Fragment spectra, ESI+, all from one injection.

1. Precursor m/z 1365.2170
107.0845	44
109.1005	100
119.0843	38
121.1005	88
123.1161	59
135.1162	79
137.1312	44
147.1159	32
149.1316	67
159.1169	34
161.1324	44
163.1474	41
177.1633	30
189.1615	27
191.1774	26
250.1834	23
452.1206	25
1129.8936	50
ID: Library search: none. Formula: undetermined. Elutes at 29.3 min. Energy setting: 25.

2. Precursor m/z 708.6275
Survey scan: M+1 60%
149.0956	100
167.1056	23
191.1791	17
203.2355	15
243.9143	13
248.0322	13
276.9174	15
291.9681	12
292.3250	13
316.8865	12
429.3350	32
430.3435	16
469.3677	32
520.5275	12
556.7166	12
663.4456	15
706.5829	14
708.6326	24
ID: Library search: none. Candidate ion formulas, none certain: C47H82NO3+, score 0.48. Elutes at 25.8 min. Energy setting: 25.

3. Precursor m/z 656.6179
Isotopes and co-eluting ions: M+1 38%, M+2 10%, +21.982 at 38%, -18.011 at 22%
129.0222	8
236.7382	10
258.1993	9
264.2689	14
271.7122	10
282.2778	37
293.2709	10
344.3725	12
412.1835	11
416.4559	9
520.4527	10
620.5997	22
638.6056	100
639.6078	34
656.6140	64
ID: Tentatively the lipid Cer 40:0;O4 (C40H81NO5, [M+H]+). Elutes at 21.6 min. Energy setting: 25.
Fragment ions: m/z 282.2778 C18H36NO+; m/z 638.6056 C40H80NO4+ (loss of H2O); m/z 656.6140 precursor

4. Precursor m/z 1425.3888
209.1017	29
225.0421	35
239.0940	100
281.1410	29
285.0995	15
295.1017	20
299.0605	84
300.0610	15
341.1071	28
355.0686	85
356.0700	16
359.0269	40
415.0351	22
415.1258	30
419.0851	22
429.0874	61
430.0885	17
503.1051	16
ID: Likely siloxane background ion. Elutes at 26.8 min. Energy setting: 25.

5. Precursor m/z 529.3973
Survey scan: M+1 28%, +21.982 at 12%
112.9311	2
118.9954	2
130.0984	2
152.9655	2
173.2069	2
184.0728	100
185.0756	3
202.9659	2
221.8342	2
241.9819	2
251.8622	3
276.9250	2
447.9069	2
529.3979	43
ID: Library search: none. Candidate ion formulas, none certain: C25H58N2O7P+, score 0.21. Elutes at 8.7 min. Energy setting: 25.

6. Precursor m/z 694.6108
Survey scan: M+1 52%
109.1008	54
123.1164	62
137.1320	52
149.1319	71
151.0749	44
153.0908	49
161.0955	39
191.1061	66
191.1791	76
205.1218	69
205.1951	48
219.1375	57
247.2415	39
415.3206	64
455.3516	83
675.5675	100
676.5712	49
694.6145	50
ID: Tentative composition C46H80NO3+. Elutes at 25.5 min. Energy setting: 25.
Fragment ions: m/z 109.1008 C8H13+; m/z 123.1164 C9H15+; m/z 137.1320 C10H17+; m/z 149.1319 C11H17+; m/z 151.0749 C9H11O2+; m/z 153.0908 C9H13O2+; m/z 161.0955 C11H13O+; m/z 191.1061 C12H15O2+; m/z 191.1791 C14H23+; m/z 205.1218 C13H17O2+; m/z 219.1375 C14H19O2+; m/z 247.2415 C18H31+; m/z 694.6145 precursor

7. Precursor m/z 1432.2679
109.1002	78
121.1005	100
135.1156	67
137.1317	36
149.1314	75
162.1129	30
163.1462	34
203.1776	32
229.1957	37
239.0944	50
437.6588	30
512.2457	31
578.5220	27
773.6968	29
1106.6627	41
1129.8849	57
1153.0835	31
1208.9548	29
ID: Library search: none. Formula: undetermined. Elutes at 29.5 min. Energy setting: 25.

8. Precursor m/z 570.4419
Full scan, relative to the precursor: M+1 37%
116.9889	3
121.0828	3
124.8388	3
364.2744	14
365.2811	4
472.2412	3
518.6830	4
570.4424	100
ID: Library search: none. Candidate ion formulas, none certain: C36H61NO2P+, score 0.17. Elutes at 22.5 min. Energy setting: 25.

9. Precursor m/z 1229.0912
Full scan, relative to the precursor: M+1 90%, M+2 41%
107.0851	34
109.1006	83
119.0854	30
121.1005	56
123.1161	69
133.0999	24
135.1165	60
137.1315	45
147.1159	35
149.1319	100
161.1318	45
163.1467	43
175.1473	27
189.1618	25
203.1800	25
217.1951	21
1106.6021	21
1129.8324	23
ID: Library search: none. Formula: undetermined. Elutes at 28.5 min. Energy setting: 25.

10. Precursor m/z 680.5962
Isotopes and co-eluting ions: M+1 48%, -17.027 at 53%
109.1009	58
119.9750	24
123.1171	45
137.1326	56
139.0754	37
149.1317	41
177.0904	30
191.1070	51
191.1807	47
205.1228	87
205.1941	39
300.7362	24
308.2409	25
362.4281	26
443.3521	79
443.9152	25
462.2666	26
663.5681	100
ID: Tentative composition C45H78NO3+. Elutes at 26.1 min. Energy setting: 25.

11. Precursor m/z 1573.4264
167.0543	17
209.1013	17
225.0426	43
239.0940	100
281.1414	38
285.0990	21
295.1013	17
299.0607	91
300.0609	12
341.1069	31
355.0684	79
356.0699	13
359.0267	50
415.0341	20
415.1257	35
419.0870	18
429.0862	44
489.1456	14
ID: Likely siloxane background ion. Elutes at 27.4 min. Energy setting: 25.

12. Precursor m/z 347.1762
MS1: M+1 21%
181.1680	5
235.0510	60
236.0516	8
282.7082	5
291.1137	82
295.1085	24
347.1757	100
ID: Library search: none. Candidate ion formulas, none certain: C20H28O3P+, score 0.12. Mass differences fit C4H8 to 291.1137. Elutes at 23.5 min. Energy setting: 25.

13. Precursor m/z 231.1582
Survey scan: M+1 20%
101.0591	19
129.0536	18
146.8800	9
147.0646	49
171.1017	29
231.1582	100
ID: Tentatively Diisopropyl adipate, CC(C)OC(=O)CCCCC(=O)OC(C)C (C12H22O4, [M+H]+). Elutes at 13.6 min. Energy setting: 25.
Chance of each structure for C12H22O4 [M+H]+: Diisopropyl adipate, CC(C)OC(=O)CCCCC(=O)OC(C)C (0.60); none of these (0.40)
Fragment ions: m/z 101.0591 C5H9O2+; m/z 129.0536 C6H9O3+; m/z 147.0646 C6H11O4+ (loss of C6H12); m/z 231.1582 precursor

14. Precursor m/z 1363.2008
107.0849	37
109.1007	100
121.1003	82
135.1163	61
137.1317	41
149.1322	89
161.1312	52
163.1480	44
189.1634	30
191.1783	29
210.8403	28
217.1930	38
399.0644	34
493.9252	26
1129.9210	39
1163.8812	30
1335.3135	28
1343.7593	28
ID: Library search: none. Formula: undetermined. Elutes at 29.1 min. Energy setting: 25.

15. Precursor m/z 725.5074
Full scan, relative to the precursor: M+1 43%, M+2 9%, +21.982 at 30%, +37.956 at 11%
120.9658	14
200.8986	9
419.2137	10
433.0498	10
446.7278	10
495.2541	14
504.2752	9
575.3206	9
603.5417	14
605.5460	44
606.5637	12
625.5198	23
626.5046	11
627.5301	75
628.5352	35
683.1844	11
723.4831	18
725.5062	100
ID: C39H75NaO8P+; most likely C39H75O8P as [M+Na]+. No structure assigned. Elutes at 20.2 min. Energy setting: 25.

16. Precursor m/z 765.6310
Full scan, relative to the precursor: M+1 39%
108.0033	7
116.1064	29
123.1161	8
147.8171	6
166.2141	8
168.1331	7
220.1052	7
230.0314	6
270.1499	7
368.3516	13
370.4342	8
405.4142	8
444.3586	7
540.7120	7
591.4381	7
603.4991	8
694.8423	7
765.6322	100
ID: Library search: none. Formula: undetermined. Elutes at 15.3 min. Energy setting: 25.

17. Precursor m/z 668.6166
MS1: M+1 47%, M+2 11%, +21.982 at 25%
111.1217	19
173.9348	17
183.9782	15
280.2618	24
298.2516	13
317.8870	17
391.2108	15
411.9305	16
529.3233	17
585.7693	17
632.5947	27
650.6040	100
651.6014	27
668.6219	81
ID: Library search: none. Candidate ion formulas, none certain: C41H82NO5+, score 0.88. If right, neutral C41H81NO5, [M+H]+. Under C41H82NO5+: assigned ions: 650.6040 C41H80NO4+, 632.5947 C41H78NO3+, 298.2516 C21H32N+, 280.2618 C18H34NO+. Mass differences fit H2O to 650.6040, 2 H2O to 632.5947. Elutes at 21.6 min. Energy setting: 25.

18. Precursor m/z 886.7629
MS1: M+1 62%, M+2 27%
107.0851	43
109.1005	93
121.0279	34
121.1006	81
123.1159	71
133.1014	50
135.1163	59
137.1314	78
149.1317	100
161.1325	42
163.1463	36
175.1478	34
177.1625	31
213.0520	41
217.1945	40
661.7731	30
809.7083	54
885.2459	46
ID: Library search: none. Formula: undetermined. Elutes at 25.0 min. Energy setting: 25.

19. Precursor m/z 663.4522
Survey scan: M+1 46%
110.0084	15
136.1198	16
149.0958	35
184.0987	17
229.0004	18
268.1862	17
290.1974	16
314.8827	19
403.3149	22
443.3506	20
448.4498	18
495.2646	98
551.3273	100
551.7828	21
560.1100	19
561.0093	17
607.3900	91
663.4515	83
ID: Likely Tris(2,4-di-tert-butylphenyl)phosphate, CC(C)(C)c1ccc(OP(=O)(Oc2ccc(C(C)(C)C)cc2C(C)(C)C)Oc2ccc(C(C)(C)C)cc2C(C)(C)C)c(C(C)(C)C)c1 or a close isomer (C42H63O4P, [M+H]+). Elutes at 25.7 min. Energy setting: 25.

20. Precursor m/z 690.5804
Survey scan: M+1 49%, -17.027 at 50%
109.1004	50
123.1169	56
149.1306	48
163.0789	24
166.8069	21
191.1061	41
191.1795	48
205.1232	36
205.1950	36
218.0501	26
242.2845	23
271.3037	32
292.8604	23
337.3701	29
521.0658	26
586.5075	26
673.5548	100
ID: Tentative composition C46H76NO3+. This scan alone may not settle the call. Elutes at 24.8 min. Energy setting: 25.

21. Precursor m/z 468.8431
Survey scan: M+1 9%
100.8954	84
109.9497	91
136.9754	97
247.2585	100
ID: Likely inorganic or metal-containing ion. Elutes at 21.0 min. Energy setting: 25.

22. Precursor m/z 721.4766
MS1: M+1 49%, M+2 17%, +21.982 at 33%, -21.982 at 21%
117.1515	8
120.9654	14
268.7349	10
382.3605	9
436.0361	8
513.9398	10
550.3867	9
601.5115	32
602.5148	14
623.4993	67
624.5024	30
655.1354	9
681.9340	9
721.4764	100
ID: Tentative composition C39H71NaO8P+. This scan alone may not settle the call. Elutes at 18.2 min. Energy setting: 25.

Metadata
Organism: Hevea confusa
MS platform: Thermo LTQ XL
Sample: material: latex; method: positive mode, reversed phase C18; sample source: Latex; species: H. confusa; chromatography: Reversed phase; CERI L-column3 C18 Metal-Free column (100 x 2mm, 2µm)
Project: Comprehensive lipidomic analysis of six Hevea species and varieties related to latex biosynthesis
